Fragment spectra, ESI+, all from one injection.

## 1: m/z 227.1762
strong (15-100%) at m/z 100.112 [C6H14N+] 209.165 [C12H21N2O+ (loss of H2O)] 227.175 [precursor].
weak (0-15%) at m/z 83.086 [C6H11+] 95.049 109.065 117.139 139.087 149.096 155.070 167.070.
ID: [M+H]+ of C12H22N2O2; best candidate, uncertain: 1,8-diazacyclotetradecane-2,7-dione, O=C1CCCCC(=O)NCCCCCCN1. Estimated probability 0.64. Observed at 85 s.
Structure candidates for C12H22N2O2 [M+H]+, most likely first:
1,8-diazacyclotetradecane-2,7-dione, O=C1CCCCC(=O)NCCCCCCN1: 0.64
none of these: 0.36

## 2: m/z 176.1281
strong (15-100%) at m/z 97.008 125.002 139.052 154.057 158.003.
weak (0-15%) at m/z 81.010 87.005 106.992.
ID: The ion is C8H18NO3+. A better scan would help confirm this. Observed at 77 s.

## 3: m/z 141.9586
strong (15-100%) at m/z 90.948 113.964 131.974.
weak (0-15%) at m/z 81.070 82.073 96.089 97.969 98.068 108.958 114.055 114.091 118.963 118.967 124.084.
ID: Likely inorganic or metal-containing ion. Estimated probability 0.80. Observed at 85 s.

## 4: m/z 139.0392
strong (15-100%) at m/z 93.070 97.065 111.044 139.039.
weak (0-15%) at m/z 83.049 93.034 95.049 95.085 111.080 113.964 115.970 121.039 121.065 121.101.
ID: The ion is C7H7O3+. Observed at 84 s.

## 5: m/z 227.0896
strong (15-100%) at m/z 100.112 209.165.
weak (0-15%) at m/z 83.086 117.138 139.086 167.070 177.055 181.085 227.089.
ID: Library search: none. No confident formula. Small ions: 83.086 C6H11+. Observed at 83 s.

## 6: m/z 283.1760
strong (15-100%) at m/z 83.049 [C5H7O+] 101.060 [C5H9O2+] 127.075 [C7H11O2+].
weak (0-15%) at m/z 85.065 [C5H9O+] 87.044 [C4H7O2+] 89.060 [C4H9O2+] 109.065 113.060 [C6H9O2+] 115.075 [C6H11O2+] 129.091 141.091 [C8H13O2+] 159.102 255.031 283.175 [precursor].
ID: Likely formula C12H26O7 ([M+H]+, ion C12H27O7+). A better scan would help confirm this. Estimated probability 0.83. Observed at 85 s.

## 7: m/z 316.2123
strong (15-100%) at m/z 159.065 [C7H11O4+] 176.092 [C7H14NO4+] 216.123 [C10H18NO4+] 316.212 [precursor].
weak (0-15%) at m/z 84.081 [C5H10N+] 85.065 [C5H9O+] 87.044 [C4H7O2+] 99.044 [C5H7O2+] 102.091 [C5H12NO+] 115.039 [C5H7O3+] 123.117 [C9H15+] 144.065 184.170 260.149.
ID: [M+H]+ of C16H29NO5; best candidate, uncertain: COC(=O)CCC(=O)OCCN1C(C)(C)CC(O)CC1(C)C. Estimated probability 0.66. Observed at 85 s.
Structure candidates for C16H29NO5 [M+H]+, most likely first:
COC(=O)CCC(=O)OCCN1C(C)(C)CC(O)CC1(C)C: 0.66
C=C(CC(=O)OC)OOCCN1C(C)(C)CC(O)CC1(C)C: 0.06
COC(=O)CCC(=O)OCCN1C(C)(C)CCC(O)C1(C)C: 0.03
none of these: 0.25

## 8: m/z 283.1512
strong (15-100%) at m/z 83.049 [C5H7O+] 283.151 [precursor].
weak (0-15%) at m/z 87.044 [C4H7O2+] 89.060 [C4H9O2+] 99.044 [C5H7O2+] 101.060 [C5H9O2+] 109.065 [C7H9O+] 115.075 [C6H11O2+] 127.075 [C7H11O2+] 183.010 225.110 [C10H18NaO4+ (loss of C3H6O)] 237.042 255.031 265.140 [C13H22NaO4+ (loss of H2O)].
ID: Likely formula C13H24O5 ([M+Na]+, ion C13H24NaO5+). Estimated probability 0.74. Observed at 89 s.

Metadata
Study organism: Homo sapiens
MS platform: Q Exactive
Study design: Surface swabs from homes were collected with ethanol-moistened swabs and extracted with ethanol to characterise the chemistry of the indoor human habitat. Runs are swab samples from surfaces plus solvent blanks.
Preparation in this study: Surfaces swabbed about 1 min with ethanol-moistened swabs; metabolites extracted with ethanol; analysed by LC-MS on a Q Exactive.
Extract: ethanol
Material: surface swab
Setting: house
Dataset: Homechem LCMS data
Keywords: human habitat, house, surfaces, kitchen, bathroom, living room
